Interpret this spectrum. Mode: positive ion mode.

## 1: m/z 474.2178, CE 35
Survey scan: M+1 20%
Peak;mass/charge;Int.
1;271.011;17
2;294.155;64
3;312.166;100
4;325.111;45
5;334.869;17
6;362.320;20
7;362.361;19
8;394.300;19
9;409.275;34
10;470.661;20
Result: Best ion formula, uncertain: C18H36NO13+. Some main peaks are unassigned, so the spectrum may be mixed. Elutes at 24.8 min.

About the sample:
Listed for the study as a whole: Petroselinum crispum, blank sample
Mass spectrometer: LTQ-FT (Thermo Fisher Scientific)
Sample metadata: cultivar: Paramount; tissue: shoot; treatment: greenhouse grown, 34S labeled; organism: Petroselinum crispum
Data set: LC-MS analysis of parsley
